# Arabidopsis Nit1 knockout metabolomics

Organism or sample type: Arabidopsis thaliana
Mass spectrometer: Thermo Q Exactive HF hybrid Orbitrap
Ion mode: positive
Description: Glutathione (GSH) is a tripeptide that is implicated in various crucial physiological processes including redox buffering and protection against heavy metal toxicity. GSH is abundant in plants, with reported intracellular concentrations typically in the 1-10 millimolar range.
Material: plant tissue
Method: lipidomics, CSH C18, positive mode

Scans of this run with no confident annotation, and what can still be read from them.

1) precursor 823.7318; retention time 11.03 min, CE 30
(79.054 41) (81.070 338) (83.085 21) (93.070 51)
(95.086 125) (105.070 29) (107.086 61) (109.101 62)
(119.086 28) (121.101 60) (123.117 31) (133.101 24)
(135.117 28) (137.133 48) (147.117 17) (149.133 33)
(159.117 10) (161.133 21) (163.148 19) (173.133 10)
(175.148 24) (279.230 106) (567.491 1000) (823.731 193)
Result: By mass alone: 121.101 C9H13+, 109.101 C8H13+, 107.086 C8H11+, 95.086 C7H11+, 93.070 C7H9+, 81.070 C6H9+. No confident formula. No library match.

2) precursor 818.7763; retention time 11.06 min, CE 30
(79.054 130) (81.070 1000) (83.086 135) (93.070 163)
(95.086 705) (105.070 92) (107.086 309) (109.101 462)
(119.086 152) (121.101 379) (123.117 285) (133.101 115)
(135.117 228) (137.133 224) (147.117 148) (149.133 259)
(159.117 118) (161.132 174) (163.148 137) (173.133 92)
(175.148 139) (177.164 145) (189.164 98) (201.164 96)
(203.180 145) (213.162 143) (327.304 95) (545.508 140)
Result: By mass alone: 173.133 C13H17+, 163.148 C12H19+, 161.132 C12H17+, 159.117 C12H15+, 149.133 C11H17+, 147.117 C11H15+, 137.133 C10H17+, 135.117 C10H15+, 133.101 C10H13+, 123.117 C9H15+, 121.101 C9H13+, 119.086 C9H11+, 109.101 C8H13+, 107.086 C8H11+, 105.070 C8H9+, 95.086 C7H11+, 93.070 C7H9+, 83.086 C6H11+, 81.070 C6H9+, 79.054 C6H7+. No confident formula. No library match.

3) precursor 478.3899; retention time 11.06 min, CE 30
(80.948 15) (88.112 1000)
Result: Best ion formula, uncertain: C29H52NO4+. (p = 0.71).
Fragment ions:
88.112 C5H14N+

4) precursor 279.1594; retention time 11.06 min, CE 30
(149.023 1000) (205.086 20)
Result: [M+H]+ of C16H22O4; a weak lead is Dibutyl phthalate, CCCCOC(=O)c1ccccc1C(=O)OCCCC or something close to it. Class: Benzene and substituted derivatives. (p = 0.61).
Ranked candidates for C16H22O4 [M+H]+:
Dibutyl phthalate, CCCCOC(=O)c1ccccc1C(=O)OCCCC 0.48
Diisobutyl phthalate, CC(C)COC(=O)c1ccccc1C(=O)OCC(C)C 0.07
Octyl hydrogen phthalate, CCCCCCCCOC(=O)c1ccccc1C(=O)O 0.05
MEHP, CCCCC(CC)COC(=O)c1ccccc1C(=O)O 0.04
other 0.36
Fragment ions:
149.023 C8H5O3+

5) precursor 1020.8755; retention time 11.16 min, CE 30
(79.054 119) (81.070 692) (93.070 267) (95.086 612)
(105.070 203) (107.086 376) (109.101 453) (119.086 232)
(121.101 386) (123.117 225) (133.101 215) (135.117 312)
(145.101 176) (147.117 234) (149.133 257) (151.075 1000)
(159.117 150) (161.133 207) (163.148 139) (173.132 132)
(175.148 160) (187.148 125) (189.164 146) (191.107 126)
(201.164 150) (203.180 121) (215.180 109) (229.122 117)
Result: By mass alone: 173.132 C13H17+, 163.148 C12H19+, 161.133 C12H17+, 159.117 C12H15+, 151.075 C9H11O2+, 149.133 C11H17+, 147.117 C11H15+, 145.101 C11H13+, 135.117 C10H15+, 133.101 C10H13+, 123.117 C9H15+, 121.101 C9H13+, 119.086 C9H11+, 109.101 C8H13+, 107.086 C8H11+, 105.070 C8H9+, 95.086 C7H11+, 93.070 C7H9+, 81.070 C6H9+, 79.054 C6H7+. No confident formula. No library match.

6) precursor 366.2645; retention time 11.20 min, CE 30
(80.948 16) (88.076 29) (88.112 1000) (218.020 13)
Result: Best ion formula, uncertain: C21H36NO4+. (p = 0.74).
Fragment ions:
88.112 C5H14N+

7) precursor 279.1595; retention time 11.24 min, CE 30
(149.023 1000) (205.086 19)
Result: [M+H]+ of C16H22O4; a weak lead is Dibutyl phthalate, CCCCOC(=O)c1ccccc1C(=O)OCCCC or something close to it. Class: Benzene and substituted derivatives. (p = 0.63).
Ranked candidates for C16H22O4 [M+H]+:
Dibutyl phthalate, CCCCOC(=O)c1ccccc1C(=O)OCCCC 0.48
Diisobutyl phthalate, CC(C)COC(=O)c1ccccc1C(=O)OCC(C)C 0.08
Octyl hydrogen phthalate, CCCCCCCCOC(=O)c1ccccc1C(=O)O 0.05
MEHP, CCCCC(CC)COC(=O)c1ccccc1C(=O)O 0.04
other 0.35
Fragment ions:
149.023 C8H5O3+

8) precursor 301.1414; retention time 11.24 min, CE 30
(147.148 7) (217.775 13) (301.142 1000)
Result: Best ion formula, uncertain: C16H22NaO4+. A better scan would help confirm this.

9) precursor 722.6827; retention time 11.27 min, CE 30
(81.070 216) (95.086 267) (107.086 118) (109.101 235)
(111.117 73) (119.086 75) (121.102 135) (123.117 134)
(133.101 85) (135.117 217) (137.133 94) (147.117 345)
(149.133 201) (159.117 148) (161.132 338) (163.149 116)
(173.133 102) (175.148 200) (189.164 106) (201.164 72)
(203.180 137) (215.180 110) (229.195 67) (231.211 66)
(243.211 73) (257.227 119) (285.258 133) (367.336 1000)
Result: Tentatively the lipid CE 22:2 (C49H84O2, [M+NH4]+). (p = 0.96).
Fragment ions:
367.336 C27H43+
285.258 C21H33+
257.227 C19H29+
243.211 C18H27+
231.211 C17H27+
229.195 C17H25+
215.180 C16H23+
203.180 C15H23+
201.164 C15H21+
189.164 C14H21+
175.148 C13H19+
173.133 C13H17+
163.149 C12H19+
161.132 C12H17+
159.117 C12H15+
149.133 C11H17+
147.117 C11H15+
137.133 C10H17+
135.117 C10H15+
133.101 C10H13+
123.117 C9H15+
121.102 C9H13+
119.086 C9H11+
111.117 C8H15+
109.101 C8H13+
107.086 C8H11+
95.086 C7H11+
81.070 C6H9+

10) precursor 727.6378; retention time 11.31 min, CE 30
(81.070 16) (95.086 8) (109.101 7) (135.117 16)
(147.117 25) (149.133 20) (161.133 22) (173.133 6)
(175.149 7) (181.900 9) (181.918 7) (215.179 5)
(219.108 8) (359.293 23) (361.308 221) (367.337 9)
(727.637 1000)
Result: [M+Na]+ of C49H84O2; probably SE 27:2/22:1, CCCCCCCCC=CCCCCCCCCCCCC(=O)OC1CCC2(C)C(=CCC3C2CCC2(C)C(C(C)CCC=C(C)C)CCC32)C1 or a near isomer. (p = 0.77).
Ranked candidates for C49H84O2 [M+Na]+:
SE 27:2/22:1, CCCCCCCCC=CCCCCCCCCCCCC(=O)OC1CCC2(C)C(=CCC3C2CCC2(C)C(C(C)CCC=C(C)C)CCC32)C1 0.77
other 0.23
Fragment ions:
727.637 C49H84NaO2+ precursor
367.337 C27H43+
361.308 C22H42NaO2+
359.293 C22H40NaO2+
161.133 C12H17+
149.133 C11H17+
147.117 C11H15+
135.117 C10H15+
81.070 C6H9+

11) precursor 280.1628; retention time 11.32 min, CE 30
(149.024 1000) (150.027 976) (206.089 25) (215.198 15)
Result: [M+H]+ of C16H22O4; a weak lead is Dibutyl phthalate, CCCCOC(=O)c1ccccc1C(=O)OCCCC or something close to it. Class: Benzene and substituted derivatives. What was isolated is the M+1 isotope of that ion. (p = 0.57)

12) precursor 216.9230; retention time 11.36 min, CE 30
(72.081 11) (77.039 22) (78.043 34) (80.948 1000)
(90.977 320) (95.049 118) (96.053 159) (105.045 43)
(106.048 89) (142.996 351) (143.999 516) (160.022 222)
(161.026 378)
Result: Reads as salt cluster ion (C2O2ClF3Na3+). (p = 0.97) The spectrum may be mixed.

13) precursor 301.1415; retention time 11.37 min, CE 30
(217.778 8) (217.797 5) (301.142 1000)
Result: Composition C16H22NaO4+; not identified further. A better scan would help confirm this.

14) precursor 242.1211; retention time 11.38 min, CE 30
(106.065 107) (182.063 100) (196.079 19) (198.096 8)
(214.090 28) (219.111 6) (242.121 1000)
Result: Best ion formula, uncertain: C12H20NO2S+. The call may need more than this one scan. (p = 0.69).
Fragment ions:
242.121 C12H20NO2S+ precursor
214.090 C10H16NO2S+ (loss of C2H4)
198.096 C10H16NOS+ (loss of C2H4O)
196.079 C10H14NOS+ (loss of C2H6O)
182.063 C9H12NOS+ (loss of C3H8O)
106.065 C7H8N+

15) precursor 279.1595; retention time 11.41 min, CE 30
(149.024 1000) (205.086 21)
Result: [M+H]+ of C16H22O4; a weak lead is Dibutyl phthalate, CCCCOC(=O)c1ccccc1C(=O)OCCCC or something close to it. Class: Benzene and substituted derivatives. (p = 0.61).
Ranked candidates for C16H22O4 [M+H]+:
Dibutyl phthalate, CCCCOC(=O)c1ccccc1C(=O)OCCCC 0.48
Diisobutyl phthalate, CC(C)COC(=O)c1ccccc1C(=O)OCC(C)C 0.07
Octyl hydrogen phthalate, CCCCCCCCOC(=O)c1ccccc1C(=O)O 0.05
other 0.40
Fragment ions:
149.024 C8H5O3+

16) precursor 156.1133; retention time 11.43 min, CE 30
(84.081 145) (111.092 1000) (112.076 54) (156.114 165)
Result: Ion C7H14N3O+, likely [M+H]+ of C7H13N3O; structure open. Class: Carboxylic acids and derivatives. (p = 0.71).
Fragment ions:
156.114 C7H14N3O+ precursor
112.076 C6H10NO+ (loss of CH4N2)
111.092 C6H11N2+ (loss of CH3NO)
84.081 C5H10N+ (loss of C2H4N2O)

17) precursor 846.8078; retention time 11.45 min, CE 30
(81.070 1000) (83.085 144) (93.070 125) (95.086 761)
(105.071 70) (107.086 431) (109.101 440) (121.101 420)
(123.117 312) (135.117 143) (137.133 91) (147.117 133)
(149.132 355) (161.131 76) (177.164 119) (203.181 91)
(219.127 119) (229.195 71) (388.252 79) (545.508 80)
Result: Best ion formula, uncertain: C58H104NO2+. (p = 0.53).
Fragment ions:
545.508 C40H65+
229.195 C17H25+
177.164 C13H21+
149.132 C11H17+
147.117 C11H15+
137.133 C10H17+
135.117 C10H15+
123.117 C9H15+
121.101 C9H13+
109.101 C8H13+
107.086 C8H11+
105.071 C8H9+
95.086 C7H11+
93.070 C7H9+
83.085 C6H11+
81.070 C6H9+

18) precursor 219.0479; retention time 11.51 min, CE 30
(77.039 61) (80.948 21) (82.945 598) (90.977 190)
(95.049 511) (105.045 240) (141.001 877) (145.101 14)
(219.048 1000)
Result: [M+H]+ of C12H10O2S; probably Diphenylsulfone, O=S(=O)(c1ccccc1)c1ccccc1 or a near isomer. Class: Benzene and substituted derivatives. (p = 0.82).
Ranked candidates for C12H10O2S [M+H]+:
Diphenylsulfone, O=S(=O)(c1ccccc1)c1ccccc1 0.45
other 0.55
Fragment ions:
219.048 C12H11O2S+ precursor
141.001 C6H5O2S+ (loss of C6H6)
95.049 C6H7O+
77.039 C6H5+

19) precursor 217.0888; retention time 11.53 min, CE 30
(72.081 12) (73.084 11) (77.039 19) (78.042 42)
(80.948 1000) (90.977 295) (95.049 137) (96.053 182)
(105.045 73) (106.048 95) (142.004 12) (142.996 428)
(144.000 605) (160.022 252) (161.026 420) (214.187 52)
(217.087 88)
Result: Neutral losses: C4H8 to 161.026. By mass alone: 95.049 C6H7O+. No confident formula. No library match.
